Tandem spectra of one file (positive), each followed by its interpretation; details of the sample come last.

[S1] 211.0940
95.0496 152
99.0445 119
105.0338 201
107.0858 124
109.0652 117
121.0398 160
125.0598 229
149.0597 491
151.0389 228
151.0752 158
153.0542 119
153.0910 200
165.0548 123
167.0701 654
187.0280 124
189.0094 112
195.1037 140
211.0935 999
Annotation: Ion formula probably C9H16NaO4+. Another ion of the same compound would help confirm this. RT 0.7 min.

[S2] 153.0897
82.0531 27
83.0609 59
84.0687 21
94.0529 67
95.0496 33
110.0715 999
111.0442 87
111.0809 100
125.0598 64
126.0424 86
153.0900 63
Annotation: Likely formula C9H12O2 ([M+H]+, ion C9H13O2+). RT 0.1 min.

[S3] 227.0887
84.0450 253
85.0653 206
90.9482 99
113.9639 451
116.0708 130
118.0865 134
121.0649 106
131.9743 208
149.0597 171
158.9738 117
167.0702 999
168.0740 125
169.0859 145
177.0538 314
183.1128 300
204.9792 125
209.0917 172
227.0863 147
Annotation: Likely formula C11H14O5 ([M+H]+, ion C11H15O5+). RT 0.5 min.

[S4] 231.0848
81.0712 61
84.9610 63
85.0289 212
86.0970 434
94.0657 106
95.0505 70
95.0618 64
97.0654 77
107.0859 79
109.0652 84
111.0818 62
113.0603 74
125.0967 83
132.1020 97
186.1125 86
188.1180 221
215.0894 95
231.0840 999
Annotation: Fragments with one fitting formula: 109.0652 C7H9O+, 107.0859 C8H11+, 94.0657 C6H8N+. RT 0.7 min.

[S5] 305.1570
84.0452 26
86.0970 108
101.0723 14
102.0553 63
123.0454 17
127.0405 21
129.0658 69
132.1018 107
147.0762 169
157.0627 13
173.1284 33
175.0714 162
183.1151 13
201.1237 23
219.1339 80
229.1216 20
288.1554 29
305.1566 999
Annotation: Fragments with one fitting formula: 147.0762 C5H11N2O3+, 132.1018 C6H14NO2+, 129.0658 C5H9N2O2+, 102.0553 C4H8NO2+, 86.0970 C5H12N+, 84.0452 C4H6NO+. Commonly read as 86.0970 (leucine or isoleucine immonium), 84.0452 (glutamate or glutamine fragment), though other structures fit. RT 0.8 min.

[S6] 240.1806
89.0602 557 C4H9O2+
90.0635 41
95.0496 26
99.0445 26
107.0705 54 C4H11O3+ (piece *OCCOCCO)
133.0859 332
134.0892 27
138.9841 38
151.0965 54 C6H15O4+ (piece *OCCOCCOCCO)
154.9788 71
156.9946 108
172.9895 50
175.0051 127
177.1120 73 C8H17O4+ loss of C2H9NO
195.1226 999 C8H19O5+ loss of C2H7N
196.1259 120
198.0209 98
218.9949 100
Annotation: [M+NH4]+ of C10H22O5, probably 3,6,9,12-Tetraoxatetradecan-1-ol, CCOCCOCCOCCOCCO. Class: Organooxygen compounds. RT 0.6 min.
Candidates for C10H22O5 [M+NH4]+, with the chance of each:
- 3,6,9,12-Tetraoxatetradecan-1-ol, CCOCCOCCOCCOCCO (71%)
- not listed (29%)

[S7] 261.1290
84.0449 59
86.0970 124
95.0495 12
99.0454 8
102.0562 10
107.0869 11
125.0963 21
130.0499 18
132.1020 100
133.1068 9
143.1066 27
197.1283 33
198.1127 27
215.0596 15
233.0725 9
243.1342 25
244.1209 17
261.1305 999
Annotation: Fragments with one fitting formula: 95.0495 C6H7O+, 86.0970 C5H12N+, 84.0449 C4H6NO+. Commonly read as 86.0970 (leucine or isoleucine immonium), 84.0449 (glutamate or glutamine fragment), though other structures fit. RT 0.8 min.

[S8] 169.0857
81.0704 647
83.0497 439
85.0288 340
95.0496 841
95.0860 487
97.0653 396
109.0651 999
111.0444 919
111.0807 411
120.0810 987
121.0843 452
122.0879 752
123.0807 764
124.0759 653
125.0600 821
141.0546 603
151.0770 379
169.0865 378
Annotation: Losses from the precursor: C2H4 to 141.0546, C2H4O2 to 109.0651, C2H2O3 to 95.0860. Fragments with one fitting formula: 141.0546 C7H9O3+, 125.0600 C7H9O2+, 124.0759 C7H10NO+, 120.0810 C8H10N+, 111.0807 C7H11O+, 111.0444 C6H7O2+, 109.0651 C7H9O+, 97.0653 C6H9O+, 95.0860 C7H11+, 95.0496 C6H7O+, 85.0288 C4H5O2+, 83.0497 C5H7O+, 81.0704 C6H9+. Commonly read as 120.0810 (phenylalanine immonium), though other structures fit. RT 0.5 min.

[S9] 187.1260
81.0710 48
83.0868 289
88.0220 999 C3H6NS+ loss of C6H13N
127.0766 59
141.0919 59
143.0867 79
147.0776 42
159.0814 47
160.8912 47
161.0980 91
187.1259 599 precursor
Annotation: Tentatively 3-cyclohexyl-1,1-dimethylthiourea, CN(C)C(=S)NC1CCCCC1 (C9H18N2S, [M+H]+). RT 0.1 min.
Candidates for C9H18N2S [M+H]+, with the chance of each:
- 3-cyclohexyl-1,1-dimethylthiourea, CN(C)C(=S)NC1CCCCC1 (63%)
- not listed (37%)

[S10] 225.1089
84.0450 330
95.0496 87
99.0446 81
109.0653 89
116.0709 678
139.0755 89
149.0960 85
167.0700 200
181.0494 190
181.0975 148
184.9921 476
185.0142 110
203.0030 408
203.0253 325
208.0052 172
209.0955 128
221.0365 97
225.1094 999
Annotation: Ion formula probably C10H18NaO4+. A better scan would help confirm this. Much of the strong signal is not assigned to this ion. RT 0.7 min.

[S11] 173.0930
84.0813 111 C5H10N+ loss of C2H3NO3
87.0447 32
90.9038 94
95.0496 60 C6H7O+ loss of CH6N2O2
97.0652 44 C6H9O+ loss of CH4N2O2
99.0444 38
100.0761 78 C5H10NO+ loss of C2H3NO2
100.1125 64
112.0760 999 C6H10NO+ loss of CH3NO2
113.0600 45 C6H9O2+ loss of CH4N2O
113.0793 87
114.0916 36
128.1071 43
128.1435 35
130.0863 104 C6H12NO2+ loss of HNCO
131.9300 73
149.9403 243
151.9399 95
Annotation: Likely formula C7H12N2O3 ([M+H]+, ion C7H13N2O3+). RT 0.5 min.

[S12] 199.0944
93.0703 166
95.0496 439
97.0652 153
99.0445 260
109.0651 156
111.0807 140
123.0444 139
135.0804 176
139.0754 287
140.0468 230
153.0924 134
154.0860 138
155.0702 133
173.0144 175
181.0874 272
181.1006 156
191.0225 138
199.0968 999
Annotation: Fragments with one fitting formula: 123.0444 C7H7O2+. RT 0.5 min.

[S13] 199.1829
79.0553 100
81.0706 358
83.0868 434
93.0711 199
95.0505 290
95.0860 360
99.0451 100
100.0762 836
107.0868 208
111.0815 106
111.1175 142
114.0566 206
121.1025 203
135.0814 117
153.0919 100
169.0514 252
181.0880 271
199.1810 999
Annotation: Fragments with one fitting formula: 111.1175 C8H15+, 100.0762 C5H10NO+, 95.0860 C7H11+, 81.0706 C6H9+. RT 0.1 min.

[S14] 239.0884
81.0704 34
83.0498 39
89.0602 999 C4H9O2+
90.0633 50
95.0497 50 C6H7O+
99.0446 46 C5H7O2+
105.0337 46 C7H5O+
109.0652 50 C7H9O+
133.0859 450 C6H13O3+
134.0892 34
139.0503 32
151.0964 44 C6H15O4+ loss of C4HNaO
163.0749 54 C10H11O2+ loss of H5NaO3
177.1121 50
179.0689 31
195.1224 147
221.0766 42
239.0880 481 precursor
Annotation: Ion formula probably C10H16NaO5+. Another ion of the same compound would help confirm this. RT 0.7 min.

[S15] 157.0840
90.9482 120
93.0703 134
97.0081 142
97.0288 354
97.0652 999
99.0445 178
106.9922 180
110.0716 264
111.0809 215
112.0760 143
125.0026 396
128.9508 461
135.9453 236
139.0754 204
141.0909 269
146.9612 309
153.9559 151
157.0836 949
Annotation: Ion formula probably C6H14NaO3+. The call may need more than this one scan. Much of the strong signal is not assigned to this ion. RT 0.7 min.

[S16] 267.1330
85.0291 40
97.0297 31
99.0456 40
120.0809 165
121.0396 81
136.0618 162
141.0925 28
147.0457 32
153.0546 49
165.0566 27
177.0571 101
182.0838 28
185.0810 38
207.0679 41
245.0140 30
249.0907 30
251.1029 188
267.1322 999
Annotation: Fragments with one fitting formula: 153.0546 C8H9O3+, 136.0618 C5H6N5+, 120.0809 C8H10N+, 85.0291 C4H5O2+. Commonly read as 136.0618 (protonated adenine), 120.0809 (phenylalanine immonium), though other structures fit. RT 0.6 min.

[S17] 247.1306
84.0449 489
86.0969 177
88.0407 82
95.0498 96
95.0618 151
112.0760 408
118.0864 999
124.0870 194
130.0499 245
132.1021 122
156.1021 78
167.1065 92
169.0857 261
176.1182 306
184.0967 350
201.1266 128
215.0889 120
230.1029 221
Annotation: Losses from the precursor: CH2O2 to 201.1266. Fragments with one fitting formula: 156.1021 C8H14NO2+, 132.1021 C6H14NO2+, 130.0499 C5H8NO3+, 124.0870 C6H10N3+, 118.0864 C5H12NO2+, 112.0760 C6H10NO+, 95.0498 C6H7O+, 86.0969 C5H12N+, 84.0449 C4H6NO+. Commonly read as 86.0969 (leucine or isoleucine immonium), 84.0449 (glutamate or glutamine fragment), though other structures fit. RT 0.5 min.

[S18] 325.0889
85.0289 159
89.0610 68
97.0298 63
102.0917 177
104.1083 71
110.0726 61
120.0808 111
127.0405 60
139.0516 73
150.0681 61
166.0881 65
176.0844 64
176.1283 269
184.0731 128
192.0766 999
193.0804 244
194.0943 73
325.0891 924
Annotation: Fragments with one fitting formula: 120.0808 C8H10N+, 102.0917 C5H12NO+, 85.0289 C4H5O2+. RT 0.6 min.

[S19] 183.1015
81.0711 293
83.0867 362
93.0711 369
95.0495 756 C6H7O+ loss of C4H8O2
95.0859 622 C7H11+ loss of C3H4O3
97.0660 307
99.0454 341
109.1017 380 C8H13+ loss of C2H2O3
123.0442 999 C7H7O2+ loss of C3H8O
123.0804 602
125.0597 964 C7H9O2+ loss of C3H6O
137.0975 352
153.0544 991 C8H9O3+ loss of C2H6
155.0702 429 C8H11O3+ loss of C2H4
165.0910 511 C10H13O2+ loss of H2O
169.0516 298
170.0574 748
183.1028 263 precursor
Annotation: Likely formula C10H14O3 ([M+H]+, ion C10H15O3+). RT 0.2 min.

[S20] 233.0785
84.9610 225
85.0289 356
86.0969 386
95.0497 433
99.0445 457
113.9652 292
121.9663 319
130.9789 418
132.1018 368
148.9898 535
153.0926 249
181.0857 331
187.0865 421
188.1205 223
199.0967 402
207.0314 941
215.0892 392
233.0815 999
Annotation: Fragments with one fitting formula: 99.0445 C5H7O2+, 95.0497 C6H7O+, 86.0969 C5H12N+, 85.0289 C4H5O2+. Commonly read as 86.0969 (leucine or isoleucine immonium), though other structures fit. RT 0.6 min.

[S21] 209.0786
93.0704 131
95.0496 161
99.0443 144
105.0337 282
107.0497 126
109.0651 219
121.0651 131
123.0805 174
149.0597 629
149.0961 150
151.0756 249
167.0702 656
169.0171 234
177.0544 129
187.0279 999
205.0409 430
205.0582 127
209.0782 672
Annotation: The ion is C9H14NaO4+. Another ion of the same compound would help confirm this. RT 0.8 min.

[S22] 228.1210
84.0449 471 C4H6NO+
86.0969 172 C5H12N+
95.0505 65
109.0651 56 C7H9O+
113.9640 59
115.0868 65
116.0708 455 C5H10NO2+
118.0865 328 C5H12NO2+
123.0804 82
125.0598 68 C7H9O2+
138.0912 47 C8H12NO+ loss of CH7NaO3
151.0752 145 C9H11O2+ loss of H8NNaO2
167.0701 153
169.0858 263 C9H13O3+ loss of H6NNaO
181.0494 46
183.1128 544
201.0432 97
228.1206 999 precursor
Annotation: The ion is C9H19NNaO4+. Another ion of the same compound would help confirm this. RT 0.6 min.

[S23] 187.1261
75.8889 33
83.0868 211
85.0660 37
88.0220 999 C3H6NS+ loss of C6H13N
105.0489 49 C3H9N2S+ loss of C6H10
142.0696 44 C7H12NS+ loss of C2H7N
161.0972 45
187.1262 472 precursor
Annotation: [M+H]+ of C9H18N2S, probably 3-cyclohexyl-1,1-dimethylthiourea, CN(C)C(=S)NC1CCCCC1. RT 0.4 min.
Candidates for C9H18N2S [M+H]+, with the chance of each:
- 3-cyclohexyl-1,1-dimethylthiourea, CN(C)C(=S)NC1CCCCC1 (75%)
- not listed (25%)

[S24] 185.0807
81.0704 133 C6H9+
85.0653 155 C5H9O+
95.0496 122 C6H7O+ loss of C3H6O3
99.0444 122 C5H7O2+ loss of C4H6O2
102.0917 409
109.0650 197 C7H9O+ loss of C2H4O3
113.9639 270
114.9565 162
116.9721 232
117.9800 405
119.9753 159
125.0598 603 C7H9O2+ loss of C2H4O2
126.0914 346
131.9743 151
140.0703 134
153.0545 999 C8H9O3+ loss of CH4O
154.0625 285 C8H10O3+•
185.0801 434 precursor
Annotation: The ion is C9H13O4+. A better scan would help confirm this. RT 0.5 min.
Candidates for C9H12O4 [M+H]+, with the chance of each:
- 3,4,5-Trimethoxyphenol, COc1cc(O)cc(OC)c1OC (23%)
- 2,4,5-trimethoxyphenol, COc1cc(OC)c(OC)cc1O (3%)
- not listed (74%)

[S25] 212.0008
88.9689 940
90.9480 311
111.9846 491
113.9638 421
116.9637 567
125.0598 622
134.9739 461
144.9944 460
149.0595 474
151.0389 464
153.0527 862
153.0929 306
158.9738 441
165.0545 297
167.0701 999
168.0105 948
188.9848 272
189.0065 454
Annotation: Likely iron adduct ion: FeC7H10NO3+. A better scan would help confirm this. RT 0.6 min.

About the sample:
Source given for the study: environmental samples
Instrument: Q-Exactive
Preparation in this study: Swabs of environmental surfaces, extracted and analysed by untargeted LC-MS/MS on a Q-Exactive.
Material: environmental swab
Setting: human habitat
Title: MS Human Habitat Group 2
